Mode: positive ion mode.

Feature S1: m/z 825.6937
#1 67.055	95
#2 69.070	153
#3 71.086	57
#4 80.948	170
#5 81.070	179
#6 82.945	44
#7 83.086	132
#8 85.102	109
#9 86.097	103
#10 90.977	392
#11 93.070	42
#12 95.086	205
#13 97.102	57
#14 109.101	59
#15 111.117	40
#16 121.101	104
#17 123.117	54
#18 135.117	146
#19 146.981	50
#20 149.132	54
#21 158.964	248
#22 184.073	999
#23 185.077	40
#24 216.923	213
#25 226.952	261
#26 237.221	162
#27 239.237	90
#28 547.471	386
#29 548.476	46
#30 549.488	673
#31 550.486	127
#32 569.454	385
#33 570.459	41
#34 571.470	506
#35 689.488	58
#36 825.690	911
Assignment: Low-mass fragments fit 149.132 C11H17+, 135.117 C10H15+, 123.117 C9H15+, 121.101 C9H13+, 109.101 C8H13+, 97.102 C7H13+, 95.086 C7H11+, 86.097 C5H12N+, 85.102 C6H13+, 83.086 C6H11+, 81.070 C6H9+, 71.086 C5H11+, 69.070 C5H9+, 67.055 C5H7+. RT 74.0 min.

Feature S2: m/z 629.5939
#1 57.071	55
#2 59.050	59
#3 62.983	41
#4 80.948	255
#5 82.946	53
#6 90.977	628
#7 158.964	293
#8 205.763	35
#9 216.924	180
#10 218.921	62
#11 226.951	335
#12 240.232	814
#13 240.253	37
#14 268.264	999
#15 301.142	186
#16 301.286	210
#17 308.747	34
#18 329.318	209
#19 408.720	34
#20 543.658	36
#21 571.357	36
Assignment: Low-mass fragments fit 59.050 C3H7O+, 57.071 C4H9+. RT 73.6 min.

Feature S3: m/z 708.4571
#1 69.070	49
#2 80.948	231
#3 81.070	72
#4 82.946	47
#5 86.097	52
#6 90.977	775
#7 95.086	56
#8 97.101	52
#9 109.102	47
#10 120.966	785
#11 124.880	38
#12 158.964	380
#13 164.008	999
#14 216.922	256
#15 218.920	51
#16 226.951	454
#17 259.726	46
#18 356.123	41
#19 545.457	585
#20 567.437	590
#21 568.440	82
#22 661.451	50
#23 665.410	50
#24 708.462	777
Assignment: Likely formula C37H68NO8P ([M+Na]+, ion C37H68NNaO8P+). RT 72.9 min.

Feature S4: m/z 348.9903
#1 55.055	28
#2 57.071	191 = C4H9+
#3 69.071	44 = C5H9+
#4 71.086	50 = C5H11+
#5 80.948	40
#6 81.070	39
#7 85.102	20
#8 90.977	42
#9 95.086	36
#10 139.015	559
#11 179.951	29
#12 196.974	191 = C3H8ClNaO4P+
#13 197.961	317
#14 215.024	124
#15 252.894	26
#16 255.909	26
#17 262.254	114
#18 272.982	999
#19 308.806	40
#20 313.015	47 = C9H17Cl2NaO4P+
#21 320.905	98
#22 338.917	171
#23 348.990	740 = precursor
Assignment: Tentatively Tris(1-chloro-2-propyl)phosphate, CC(CCl)OP(=O)(OC(C)CCl)OC(C)CCl (C9H18Cl3O4P, [M+Na]+). Class: Organic phosphoric acids and derivatives. RT 73.2 min.
Ranked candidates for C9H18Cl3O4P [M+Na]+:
  Tris(1-chloro-2-propyl)phosphate, CC(CCl)OP(=O)(OC(C)CCl)OC(C)CCl (51%)
  Tris(3-chloropropyl) phosphate, O=P(OCCCCl)(OCCCCl)OCCCCl (8%)
  Tris(2-chloropropyl) phosphate, CC(Cl)COP(=O)(OCC(C)Cl)OCC(C)Cl (6%)
  bis(1-chloropropan-2-yl) 2-chloropropyl phosphate, CC(Cl)COP(=O)(OC(C)CCl)OC(C)CCl (4%)
  something else (31%)

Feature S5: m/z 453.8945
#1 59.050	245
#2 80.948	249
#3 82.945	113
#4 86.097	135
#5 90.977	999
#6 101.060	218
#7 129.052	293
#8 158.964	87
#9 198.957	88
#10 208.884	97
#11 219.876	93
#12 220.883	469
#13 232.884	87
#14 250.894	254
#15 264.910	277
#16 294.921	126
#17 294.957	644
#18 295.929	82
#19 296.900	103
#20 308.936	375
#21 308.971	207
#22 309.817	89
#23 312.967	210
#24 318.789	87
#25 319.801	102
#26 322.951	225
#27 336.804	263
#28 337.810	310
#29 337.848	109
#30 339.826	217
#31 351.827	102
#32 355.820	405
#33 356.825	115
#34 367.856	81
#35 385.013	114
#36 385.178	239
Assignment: Likely inorganic or metal-containing ion. RT 72.7 min.

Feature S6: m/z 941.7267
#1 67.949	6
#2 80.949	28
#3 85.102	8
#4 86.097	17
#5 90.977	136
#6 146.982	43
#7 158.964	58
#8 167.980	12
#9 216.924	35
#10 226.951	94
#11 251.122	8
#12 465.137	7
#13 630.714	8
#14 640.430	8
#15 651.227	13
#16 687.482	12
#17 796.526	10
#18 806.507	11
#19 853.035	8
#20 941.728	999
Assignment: Low-mass fragments fit 86.097 C5H12N+, 85.102 C6H13+. RT 73.6 min.

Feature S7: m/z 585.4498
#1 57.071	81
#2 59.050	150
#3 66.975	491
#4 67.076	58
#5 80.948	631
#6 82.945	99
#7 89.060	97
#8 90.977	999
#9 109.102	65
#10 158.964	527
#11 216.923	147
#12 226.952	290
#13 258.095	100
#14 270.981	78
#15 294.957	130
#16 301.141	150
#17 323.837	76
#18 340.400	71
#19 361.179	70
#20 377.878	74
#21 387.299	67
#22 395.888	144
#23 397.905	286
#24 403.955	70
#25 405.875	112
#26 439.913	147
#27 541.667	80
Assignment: Low-mass fragments fit 109.102 C8H13+, 89.060 C4H9O2+, 59.050 C3H7O+. RT 72.8 min.

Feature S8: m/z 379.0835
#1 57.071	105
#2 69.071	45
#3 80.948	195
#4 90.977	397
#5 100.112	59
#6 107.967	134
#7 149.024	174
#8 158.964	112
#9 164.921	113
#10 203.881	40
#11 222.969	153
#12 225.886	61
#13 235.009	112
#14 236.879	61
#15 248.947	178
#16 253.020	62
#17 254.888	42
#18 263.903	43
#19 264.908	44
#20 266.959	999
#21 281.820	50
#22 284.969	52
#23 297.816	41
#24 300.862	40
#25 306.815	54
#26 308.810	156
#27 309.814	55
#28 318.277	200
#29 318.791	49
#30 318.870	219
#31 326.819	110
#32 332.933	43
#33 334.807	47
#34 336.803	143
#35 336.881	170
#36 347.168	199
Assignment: Probably not a sample metabolite as such: iron adduct ion, FeC9H27N2O8S+. RT 73.0 min.

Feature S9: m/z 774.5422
#1 59.050	55 = C3H7O+
#2 67.055	55 = C5H7+
#3 69.071	26
#4 80.948	88
#5 81.070	88 = C6H9+
#6 82.946	22
#7 83.086	36
#8 86.097	73 = C5H12N+
#9 90.977	244
#10 91.054	19
#11 93.071	24
#12 95.086	86 = C7H11+
#13 97.102	30
#14 101.060	22
#15 107.086	24
#16 109.102	57 = C8H13+
#17 120.966	351
#18 121.101	29
#19 123.117	20
#20 145.998	34
#21 146.982	63 = C2H5NaO4P+
#22 158.964	152
#23 164.008	318 = C2H8NNaO4P+
#24 184.073	999
#25 185.077	67
#26 216.923	101
#27 218.919	19
#28 226.951	247
#29 384.802	17
#30 437.204	25
#31 448.704	17
#32 553.458	21
#33 632.512	25
#34 633.511	94
#35 731.493	20
#36 765.948	19
Assignment: Best ion formula, uncertain: C43H78NNaO7P+. RT 72.7 min.

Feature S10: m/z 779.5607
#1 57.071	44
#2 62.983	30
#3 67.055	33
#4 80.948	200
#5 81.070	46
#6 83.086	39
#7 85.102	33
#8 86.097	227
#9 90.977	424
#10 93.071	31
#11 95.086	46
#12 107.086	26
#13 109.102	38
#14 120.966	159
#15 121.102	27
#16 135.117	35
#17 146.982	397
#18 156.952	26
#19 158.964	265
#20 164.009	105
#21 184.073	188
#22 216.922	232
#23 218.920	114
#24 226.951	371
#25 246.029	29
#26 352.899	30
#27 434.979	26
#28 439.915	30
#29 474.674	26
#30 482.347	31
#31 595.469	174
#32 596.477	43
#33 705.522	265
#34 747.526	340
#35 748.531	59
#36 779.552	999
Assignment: Low-mass fragments fit 135.117 C10H15+, 121.102 C9H13+, 109.102 C8H13+, 107.086 C8H11+, 95.086 C7H11+, 93.071 C7H9+, 86.097 C5H12N+, 85.102 C6H13+, 83.086 C6H11+, 81.070 C6H9+. RT 73.5 min.

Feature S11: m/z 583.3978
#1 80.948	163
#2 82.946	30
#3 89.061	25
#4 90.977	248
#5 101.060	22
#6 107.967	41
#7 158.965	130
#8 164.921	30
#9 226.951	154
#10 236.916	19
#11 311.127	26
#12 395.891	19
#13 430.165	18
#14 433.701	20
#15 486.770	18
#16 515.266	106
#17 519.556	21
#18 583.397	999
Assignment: Low-mass fragments fit 101.060 C5H9O2+, 89.061 C4H9O2+. RT 74.2 min.

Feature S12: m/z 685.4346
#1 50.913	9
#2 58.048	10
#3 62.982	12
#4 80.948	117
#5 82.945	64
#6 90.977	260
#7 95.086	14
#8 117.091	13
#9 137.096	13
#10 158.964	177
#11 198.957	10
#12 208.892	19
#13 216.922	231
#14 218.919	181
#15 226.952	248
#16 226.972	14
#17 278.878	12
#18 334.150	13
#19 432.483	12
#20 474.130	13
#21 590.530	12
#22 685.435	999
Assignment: Low-mass fragments fit 117.091 C6H13O2+, 95.086 C7H11+. RT 74.1 min.

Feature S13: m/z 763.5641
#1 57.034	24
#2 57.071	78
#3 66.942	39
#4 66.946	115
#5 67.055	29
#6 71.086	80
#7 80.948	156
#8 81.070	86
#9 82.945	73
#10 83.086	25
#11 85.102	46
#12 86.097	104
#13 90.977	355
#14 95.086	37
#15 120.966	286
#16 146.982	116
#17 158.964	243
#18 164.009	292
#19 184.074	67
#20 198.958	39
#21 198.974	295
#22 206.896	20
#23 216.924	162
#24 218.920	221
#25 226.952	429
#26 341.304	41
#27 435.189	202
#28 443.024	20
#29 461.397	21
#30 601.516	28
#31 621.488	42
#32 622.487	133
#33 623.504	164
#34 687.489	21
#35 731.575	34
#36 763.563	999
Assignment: Low-mass fragments fit 95.086 C7H11+, 86.097 C5H12N+, 85.102 C6H13+, 83.086 C6H11+, 81.070 C6H9+, 71.086 C5H11+, 67.055 C5H7+, 57.071 C4H9+. RT 73.6 min.

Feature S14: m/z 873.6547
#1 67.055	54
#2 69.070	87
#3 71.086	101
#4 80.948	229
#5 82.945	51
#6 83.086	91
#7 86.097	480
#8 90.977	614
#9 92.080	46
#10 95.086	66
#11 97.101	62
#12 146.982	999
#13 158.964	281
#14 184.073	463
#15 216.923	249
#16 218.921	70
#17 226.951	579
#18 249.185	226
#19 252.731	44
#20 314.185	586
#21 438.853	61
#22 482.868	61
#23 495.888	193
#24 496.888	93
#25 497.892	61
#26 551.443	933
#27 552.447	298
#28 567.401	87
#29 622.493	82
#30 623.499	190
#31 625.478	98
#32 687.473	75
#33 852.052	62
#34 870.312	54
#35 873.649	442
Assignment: Low-mass fragments fit 97.101 C7H13+, 95.086 C7H11+, 86.097 C5H12N+, 83.086 C6H11+, 71.086 C5H11+, 69.070 C5H9+, 67.055 C5H7+. RT 72.6 min.

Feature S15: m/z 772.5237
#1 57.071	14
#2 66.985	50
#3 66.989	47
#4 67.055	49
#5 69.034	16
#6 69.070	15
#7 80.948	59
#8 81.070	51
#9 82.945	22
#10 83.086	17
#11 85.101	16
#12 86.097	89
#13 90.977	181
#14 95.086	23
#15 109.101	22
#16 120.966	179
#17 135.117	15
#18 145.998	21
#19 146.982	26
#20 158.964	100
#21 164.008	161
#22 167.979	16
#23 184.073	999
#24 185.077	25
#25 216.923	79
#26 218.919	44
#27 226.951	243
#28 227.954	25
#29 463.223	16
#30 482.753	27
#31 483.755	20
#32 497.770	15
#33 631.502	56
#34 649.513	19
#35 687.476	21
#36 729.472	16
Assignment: Low-mass fragments fit 86.097 C5H12N+, 81.070 C6H9+. RT 72.8 min.

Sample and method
Organism: Bathymodiolus childressi
Mass spectrometer: Q Exactive
Preparation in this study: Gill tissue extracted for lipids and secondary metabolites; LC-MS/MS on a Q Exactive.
Material: gill tissue
Data set: Bathymodiolus comp
Accession: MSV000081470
